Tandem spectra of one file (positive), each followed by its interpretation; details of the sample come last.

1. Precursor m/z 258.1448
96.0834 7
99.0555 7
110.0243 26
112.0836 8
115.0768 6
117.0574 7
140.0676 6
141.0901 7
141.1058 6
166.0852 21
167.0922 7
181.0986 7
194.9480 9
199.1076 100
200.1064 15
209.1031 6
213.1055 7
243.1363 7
Tentative formulas, best first: C11H20N3O4+ 0.20. By mass alone: 99.0555 C4H7N2O+. Eluted at 59 s.

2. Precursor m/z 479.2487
116.0709 31 C5H10NO2+
119.0516 3
128.1059 6 C7H14NO+
136.0743 100 C8H10NO+
137.0783 10
173.1271 17 C8H17N2O2+
183.1095 22 C4H15N4O4+
184.1168 4
193.0924 3
201.1232 15 C9H17N2O3+
202.0815 3
215.1415 4
219.1103 5
237.1211 13
254.1105 3
279.1350 19 C14H19N2O4+
280.1389 3
346.1742 3
Ion formula probably C23H35N4O7+. (p = 0.67). Eluted at 156 s.
Ranked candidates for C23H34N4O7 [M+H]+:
CC(C)CC(NC(=O)C(CO)NC(=O)C(N)Cc1ccc(O)cc1)C(=O)N1CCCC1C(=O)O, p=0.10
CC(C)C(NC(=O)C(N)C(C)O)C(=O)NC(Cc1ccc(O)cc1)C(=O)N1CCCC1C(=O)O (in silico), p=0.04
other, p=0.86

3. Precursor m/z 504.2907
116.0697 12 C5H10NO2+
152.0724 13
164.1059 30 C10H14NO+
165.1079 12
194.1156 19 C11H16NO2+
201.1253 11
212.1247 48 C6H18N3O5+
213.1209 11 C10H17N2O3+
225.1305 11
230.1381 100 C11H20NO4+
231.1429 12
248.1484 34 C11H22NO5+
277.1912 46
278.1858 12 C15H24N3O2+
279.2115 11 C21H27+
305.1867 15
307.2056 13 C22H27O+
325.2129 38
Ion C23H42N3O9+, likely [M+H]+ of C23H41N3O9; structure open. This scan alone may not settle the call. (p = 0.73). Eluted at 162 s.

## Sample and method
Source given for the study: animalia
MS platform: maXis
Preparation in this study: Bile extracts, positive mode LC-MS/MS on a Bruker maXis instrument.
Method: positive mode LC-MS/MS, maXis
Material: bile
Title: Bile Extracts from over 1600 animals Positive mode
